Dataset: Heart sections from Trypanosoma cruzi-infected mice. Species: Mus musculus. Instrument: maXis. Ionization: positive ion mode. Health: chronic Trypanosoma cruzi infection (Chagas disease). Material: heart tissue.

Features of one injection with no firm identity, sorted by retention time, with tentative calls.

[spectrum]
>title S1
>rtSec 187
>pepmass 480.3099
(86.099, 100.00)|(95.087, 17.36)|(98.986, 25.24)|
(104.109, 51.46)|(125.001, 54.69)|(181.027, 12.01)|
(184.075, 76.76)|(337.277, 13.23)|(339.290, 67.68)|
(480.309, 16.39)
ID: Ion formula C23H47NO7P+; adduct and structure open. Likely class: Glycerophospholipids. Estimated probability 1.00.
Peak formulas, by exact mass: 480.309 C23H47NO7P+ (precursor) | 339.290 C21H39O3+ | 337.277 C21H37O3+ | 184.075 C5H15NO4P+ | 181.027 C5H10O5P+ | 104.109 C5H14NO+ | 95.087 C7H11+

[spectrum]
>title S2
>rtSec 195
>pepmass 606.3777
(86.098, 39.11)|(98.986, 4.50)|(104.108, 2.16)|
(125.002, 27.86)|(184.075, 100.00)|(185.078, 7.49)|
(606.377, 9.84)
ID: A weak lead: PC 22:2;O, C30H56NO9P, [M+H]+. Estimated probability 0.56.
Peak formulas, by exact mass: 606.377 C30H57NO9P+ (precursor) | 184.075 C5H15NO4P+ | 98.986 H4O4P+ | 86.098 C5H12N+

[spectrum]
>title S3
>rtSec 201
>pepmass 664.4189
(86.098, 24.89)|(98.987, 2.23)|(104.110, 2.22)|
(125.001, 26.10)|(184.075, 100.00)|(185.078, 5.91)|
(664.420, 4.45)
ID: Tentative composition C33H63NO10P+.
Peak formulas, by exact mass: 664.420 C33H63NO10P+ (precursor) | 184.075 C5H15NO4P+

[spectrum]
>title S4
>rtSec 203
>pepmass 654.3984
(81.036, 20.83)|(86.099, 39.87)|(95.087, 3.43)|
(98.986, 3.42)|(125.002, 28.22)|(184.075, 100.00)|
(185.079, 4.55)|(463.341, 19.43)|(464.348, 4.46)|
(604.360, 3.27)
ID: Tentative composition C31H61NO11P+. Another ion of the same compound would help confirm this. Estimated probability 0.84.
Peak formulas, by exact mass: 463.341 C28H48O3P+ | 184.075 C5H15NO4P+

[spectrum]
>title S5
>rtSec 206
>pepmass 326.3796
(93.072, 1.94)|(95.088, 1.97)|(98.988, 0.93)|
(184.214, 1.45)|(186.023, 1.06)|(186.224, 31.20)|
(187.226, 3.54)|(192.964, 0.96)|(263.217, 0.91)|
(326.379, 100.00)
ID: [M]+ of C22H48N; a weak lead is Didecyl-dimethylammonium, CCCCCCCCCC[N+](C)(C)CCCCCCCCCC or something close to it. Estimated probability 0.56.
Chance of each structure for C22H48N [M]+: Didecyl-dimethylammonium, CCCCCCCCCC[N+](C)(C)CCCCCCCCCC 0.56 | not listed 0.44
Peak formulas, by exact mass: 326.379 C22H48N+ (precursor) | 186.224 C12H28N+

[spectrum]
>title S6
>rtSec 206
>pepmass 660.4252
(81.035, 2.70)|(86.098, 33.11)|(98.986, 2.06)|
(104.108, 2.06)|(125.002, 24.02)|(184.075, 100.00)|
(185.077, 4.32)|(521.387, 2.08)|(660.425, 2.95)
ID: A weak lead: PC 26:2;O2, C34H64NO10P, [M+H-H2O]+. Estimated probability 0.51.
Peak formulas, by exact mass: 660.425 C34H63NO9P+ (precursor) | 184.075 C5H15NO4P+ | 86.098 C5H12N+

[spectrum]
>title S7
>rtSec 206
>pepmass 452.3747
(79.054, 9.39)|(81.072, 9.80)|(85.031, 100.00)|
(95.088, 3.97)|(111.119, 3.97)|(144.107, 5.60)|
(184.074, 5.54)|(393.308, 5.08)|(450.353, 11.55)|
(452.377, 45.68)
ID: Ion formula C27H50NO4+; adduct and structure open. A better scan would help confirm this. Some main peaks are unassigned, so the spectrum may be mixed.

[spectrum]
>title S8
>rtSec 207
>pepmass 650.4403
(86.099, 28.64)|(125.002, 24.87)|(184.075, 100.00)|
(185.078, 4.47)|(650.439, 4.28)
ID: Probably PC 25:1;O, C33H65NO9P, as [M]+. Estimated probability 0.70.
Peak formulas, by exact mass: 650.439 C33H65NO9P+ (precursor) | 184.075 C5H15NO4P+

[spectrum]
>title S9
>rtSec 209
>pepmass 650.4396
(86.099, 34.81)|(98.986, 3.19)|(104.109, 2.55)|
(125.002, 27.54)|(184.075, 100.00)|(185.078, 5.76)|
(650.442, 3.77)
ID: Probably PC 25:1;O, C33H65NO9P, as [M]+. Estimated probability 0.70.
Peak formulas, by exact mass: 650.442 C33H65NO9P+ (precursor) | 184.075 C5H15NO4P+

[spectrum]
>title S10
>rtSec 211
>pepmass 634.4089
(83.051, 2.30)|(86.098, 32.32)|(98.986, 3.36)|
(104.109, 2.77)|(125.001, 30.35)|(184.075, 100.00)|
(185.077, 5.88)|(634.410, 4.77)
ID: A weak lead: PC 24:2;O, C32H60NO9P, [M+H]+. Estimated probability 0.97.
Peak formulas, by exact mass: 634.410 C32H61NO9P+ (precursor) | 184.075 C5H15NO4P+ | 86.098 C5H12N+

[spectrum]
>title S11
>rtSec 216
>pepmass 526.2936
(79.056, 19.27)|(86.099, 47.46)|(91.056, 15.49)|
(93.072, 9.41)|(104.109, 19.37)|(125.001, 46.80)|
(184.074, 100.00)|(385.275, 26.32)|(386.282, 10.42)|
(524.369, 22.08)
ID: Tentative composition C27H45NO7P+. Estimated probability 0.52.
Peak formulas, by exact mass: 184.074 C5H15NO4P+ | 104.109 C5H14NO+ | 91.056 C7H7+ | 79.056 C6H7+

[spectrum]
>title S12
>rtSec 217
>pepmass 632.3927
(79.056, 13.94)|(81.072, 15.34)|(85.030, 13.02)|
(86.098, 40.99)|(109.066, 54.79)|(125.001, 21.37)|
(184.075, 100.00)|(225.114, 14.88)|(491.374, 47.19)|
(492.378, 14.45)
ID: Tentative composition C32H59NO9P+. Likely class: Glycerophospholipids. Estimated probability 0.76.
Peak formulas, by exact mass: 491.374 C30H51O5+ | 225.114 C12H17O4+ | 184.075 C5H15NO4P+ | 109.066 C7H9O+ | 86.098 C5H12N+ | 85.030 C4H5O2+ | 81.072 C6H9+ | 79.056 C6H7+

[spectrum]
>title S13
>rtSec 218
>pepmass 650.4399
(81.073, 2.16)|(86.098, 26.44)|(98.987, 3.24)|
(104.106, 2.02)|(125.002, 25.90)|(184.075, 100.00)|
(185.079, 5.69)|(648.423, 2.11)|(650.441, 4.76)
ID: A weak lead: PC 25:1;O, C33H65NO9P, [M]+. Estimated probability 0.70.
Peak formulas, by exact mass: 650.441 C33H65NO9P+ (precursor) | 184.075 C5H15NO4P+ | 86.098 C5H12N+

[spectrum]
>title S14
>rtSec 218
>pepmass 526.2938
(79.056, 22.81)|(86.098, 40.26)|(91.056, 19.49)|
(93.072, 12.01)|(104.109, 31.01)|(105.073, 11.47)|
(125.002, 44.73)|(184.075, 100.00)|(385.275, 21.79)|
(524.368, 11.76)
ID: Tentative composition C27H45NO7P+. Estimated probability 0.52.
Peak formulas, by exact mass: 184.075 C5H15NO4P+ | 104.109 C5H14NO+ | 93.072 C7H9+ | 91.056 C7H7+ | 86.098 C5H12N+ | 79.056 C6H7+

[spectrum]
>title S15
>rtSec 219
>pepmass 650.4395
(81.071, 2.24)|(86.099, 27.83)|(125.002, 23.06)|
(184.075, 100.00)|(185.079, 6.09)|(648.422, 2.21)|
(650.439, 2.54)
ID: A weak lead: PC 25:1;O, C33H65NO9P, [M]+. Estimated probability 0.70.
Peak formulas, by exact mass: 650.439 C33H65NO9P+ (precursor) | 184.075 C5H15NO4P+

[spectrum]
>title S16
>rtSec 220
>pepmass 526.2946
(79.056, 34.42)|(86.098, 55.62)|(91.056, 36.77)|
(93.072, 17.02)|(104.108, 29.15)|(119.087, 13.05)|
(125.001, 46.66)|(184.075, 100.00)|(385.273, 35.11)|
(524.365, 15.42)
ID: Tentative composition C27H45NO7P+. Estimated probability 0.52.
Peak formulas, by exact mass: 184.075 C5H15NO4P+ | 119.087 C9H11+ | 104.108 C5H14NO+ | 93.072 C7H9+ | 91.056 C7H7+ | 86.098 C5H12N+

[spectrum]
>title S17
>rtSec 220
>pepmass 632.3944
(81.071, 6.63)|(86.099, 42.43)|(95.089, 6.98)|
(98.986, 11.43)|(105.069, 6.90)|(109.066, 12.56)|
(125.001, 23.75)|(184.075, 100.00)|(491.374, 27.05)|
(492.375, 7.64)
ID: Tentative composition C32H59NO9P+. Estimated probability 0.76.
Peak formulas, by exact mass: 491.374 C30H51O5+ | 184.075 C5H15NO4P+ | 109.066 C7H9O+ | 81.071 C6H9+

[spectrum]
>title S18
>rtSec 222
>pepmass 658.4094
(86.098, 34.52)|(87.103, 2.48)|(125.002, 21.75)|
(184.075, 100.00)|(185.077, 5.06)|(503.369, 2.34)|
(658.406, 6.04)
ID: Tentative composition C32H62NNaO9P+. Another ion of the same compound would help confirm this. Estimated probability 0.57.
Peak formulas, by exact mass: 658.406 C32H62NNaO9P+ (precursor) | 86.098 C5H12N+

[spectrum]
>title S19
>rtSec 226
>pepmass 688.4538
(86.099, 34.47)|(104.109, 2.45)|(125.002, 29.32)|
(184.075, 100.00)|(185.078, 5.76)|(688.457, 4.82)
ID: Tentative composition C36H67NO9P+. Likely class: Glycerophospholipids. Estimated probability 0.88.
Peak formulas, by exact mass: 688.457 C36H67NO9P+ (precursor) | 184.075 C5H15NO4P+

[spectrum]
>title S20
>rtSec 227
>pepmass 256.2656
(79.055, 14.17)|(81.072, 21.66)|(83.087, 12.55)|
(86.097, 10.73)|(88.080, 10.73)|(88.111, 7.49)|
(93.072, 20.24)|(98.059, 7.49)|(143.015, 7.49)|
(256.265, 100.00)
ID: Ion formula C16H34NO+; adduct and structure open. A better scan would help confirm this.

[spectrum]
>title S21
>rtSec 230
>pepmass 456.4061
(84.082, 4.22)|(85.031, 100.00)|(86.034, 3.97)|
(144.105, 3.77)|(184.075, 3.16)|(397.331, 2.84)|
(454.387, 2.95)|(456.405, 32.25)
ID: Tentative composition C27H54NO4+. A better scan would help confirm this. Some main peaks are unassigned, so the spectrum may be mixed.

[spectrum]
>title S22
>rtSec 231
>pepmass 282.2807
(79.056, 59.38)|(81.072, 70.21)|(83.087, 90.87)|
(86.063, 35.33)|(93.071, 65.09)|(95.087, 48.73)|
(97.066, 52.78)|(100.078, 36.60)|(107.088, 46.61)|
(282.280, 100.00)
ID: Ion formula C18H36NO+; adduct and structure open. Estimated probability 1.00.
Peak formulas, by exact mass: 282.280 C18H36NO+ (precursor) | 97.066 C6H9O+ | 95.087 C7H11+ | 93.071 C7H9+ | 83.087 C6H11+ | 81.072 C6H9+ | 79.056 C6H7+

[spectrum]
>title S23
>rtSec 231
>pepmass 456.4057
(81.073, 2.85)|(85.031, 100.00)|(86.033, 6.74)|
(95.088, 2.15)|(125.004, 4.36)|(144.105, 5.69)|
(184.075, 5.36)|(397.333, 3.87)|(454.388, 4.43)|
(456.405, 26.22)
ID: Ion formula C27H54NO4+; adduct and structure open. A better scan would help confirm this. Some main peaks are unassigned, so the spectrum may be mixed.

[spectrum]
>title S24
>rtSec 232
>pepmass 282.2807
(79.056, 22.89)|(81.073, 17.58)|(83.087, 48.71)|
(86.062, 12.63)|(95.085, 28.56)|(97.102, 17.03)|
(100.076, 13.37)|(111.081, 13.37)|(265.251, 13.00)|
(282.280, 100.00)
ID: Tentative composition C18H36NO+.

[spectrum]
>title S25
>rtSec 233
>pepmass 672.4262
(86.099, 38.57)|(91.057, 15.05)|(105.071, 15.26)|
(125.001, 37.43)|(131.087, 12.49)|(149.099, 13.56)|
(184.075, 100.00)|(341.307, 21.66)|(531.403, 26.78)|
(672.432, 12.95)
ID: Tentative composition C35H63NO9P+. Likely class: Glycerophospholipids. Estimated probability 0.76.
Peak formulas, by exact mass: 672.432 C35H63NO9P+ (precursor) | 531.403 C33H56O3P+ | 341.307 C21H41O3+ | 184.075 C5H15NO4P+ | 131.087 C10H11+ | 105.071 C8H9+

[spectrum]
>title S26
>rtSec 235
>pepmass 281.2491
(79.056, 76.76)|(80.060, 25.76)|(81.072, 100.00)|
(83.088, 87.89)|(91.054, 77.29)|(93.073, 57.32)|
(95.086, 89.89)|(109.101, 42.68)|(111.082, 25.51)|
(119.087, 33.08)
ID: Ion formula C18H33O2+; adduct and structure open. Estimated probability 1.00.
Peak formulas, by exact mass: 119.087 C9H11+ | 111.082 C7H11O+ | 109.101 C8H13+ | 95.086 C7H11+ | 91.054 C7H7+ | 79.056 C6H7+

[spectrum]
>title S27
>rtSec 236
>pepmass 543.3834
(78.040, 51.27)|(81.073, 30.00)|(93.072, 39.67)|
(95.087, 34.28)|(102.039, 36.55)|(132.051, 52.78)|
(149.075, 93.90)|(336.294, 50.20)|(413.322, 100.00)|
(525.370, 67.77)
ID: Ion C29H55N2O5S+, likely [M+H]+ of C29H54N2O5S; structure open. A better scan would help confirm this. Estimated probability 0.74.
Peak formulas, by exact mass: 336.294 C21H38NO2+ | 149.075 C5H13N2OS+ | 102.039 C4H8NS+ | 95.087 C7H11+

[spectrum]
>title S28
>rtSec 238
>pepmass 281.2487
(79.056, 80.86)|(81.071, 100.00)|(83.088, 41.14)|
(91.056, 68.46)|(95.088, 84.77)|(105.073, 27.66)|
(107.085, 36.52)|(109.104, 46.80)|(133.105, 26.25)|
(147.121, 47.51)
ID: Ion formula C18H33O2+; adduct and structure open. Some main peaks are unassigned, so the spectrum may be mixed.

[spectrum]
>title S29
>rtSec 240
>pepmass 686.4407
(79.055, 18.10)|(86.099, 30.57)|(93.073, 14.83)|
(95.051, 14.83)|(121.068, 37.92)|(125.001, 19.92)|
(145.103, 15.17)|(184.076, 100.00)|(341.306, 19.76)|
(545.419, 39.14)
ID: Tentative composition C36H65NO9P+. Likely class: Glycerophospholipids. A better scan would help confirm this. Estimated probability 0.78.
Peak formulas, by exact mass: 545.419 C34H58O3P+ | 341.306 C21H41O3+ | 145.103 C11H13+ | 79.055 C6H7+

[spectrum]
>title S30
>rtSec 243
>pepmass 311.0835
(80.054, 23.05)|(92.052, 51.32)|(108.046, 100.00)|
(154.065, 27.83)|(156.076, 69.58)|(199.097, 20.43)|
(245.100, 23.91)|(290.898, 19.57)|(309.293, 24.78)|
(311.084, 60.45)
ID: [M+H]+ of C12H14N4O4S; best candidate, uncertain: Sulfadimethoxine, COc1cc(NS(=O)(=O)c2ccc(N)cc2)nc(OC)n1.

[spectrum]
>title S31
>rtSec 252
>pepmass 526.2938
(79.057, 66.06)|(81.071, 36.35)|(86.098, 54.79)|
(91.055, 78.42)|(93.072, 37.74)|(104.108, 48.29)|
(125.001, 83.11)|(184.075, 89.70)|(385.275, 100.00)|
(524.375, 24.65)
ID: Ion formula C27H45NO7P+; adduct and structure open. Likely class: Glycerophospholipids. A better scan would help confirm this. Estimated probability 0.97.
Peak formulas, by exact mass: 184.075 C5H15NO4P+ | 104.108 C5H14NO+ | 93.072 C7H9+ | 91.055 C7H7+ | 86.098 C5H12N+ | 81.071 C6H9+

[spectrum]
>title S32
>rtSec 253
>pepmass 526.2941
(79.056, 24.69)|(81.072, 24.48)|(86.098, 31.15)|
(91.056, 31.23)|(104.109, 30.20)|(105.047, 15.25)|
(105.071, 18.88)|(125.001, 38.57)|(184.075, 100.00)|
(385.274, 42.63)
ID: Tentative composition C27H45NO7P+. Estimated probability 0.52.
Peak formulas, by exact mass: 184.075 C5H15NO4P+ | 105.071 C8H9+ | 104.109 C5H14NO+ | 86.098 C5H12N+

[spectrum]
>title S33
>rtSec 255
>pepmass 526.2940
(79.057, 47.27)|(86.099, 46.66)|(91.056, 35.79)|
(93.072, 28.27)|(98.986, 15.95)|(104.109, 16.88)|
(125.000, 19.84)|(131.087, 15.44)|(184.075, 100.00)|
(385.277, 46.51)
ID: Tentative composition C27H45NO7P+. Estimated probability 0.52.
Peak formulas, by exact mass: 385.277 C25H37O3+ | 184.075 C5H15NO4P+ | 131.087 C10H11+ | 98.986 H4O4P+ | 91.056 C7H7+

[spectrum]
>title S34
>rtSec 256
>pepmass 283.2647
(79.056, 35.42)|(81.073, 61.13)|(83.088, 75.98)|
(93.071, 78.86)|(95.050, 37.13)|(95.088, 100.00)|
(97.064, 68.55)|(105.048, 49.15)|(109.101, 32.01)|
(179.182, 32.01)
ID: Tentative composition C18H35O2+. Some main peaks are unassigned, so the spectrum may be mixed.
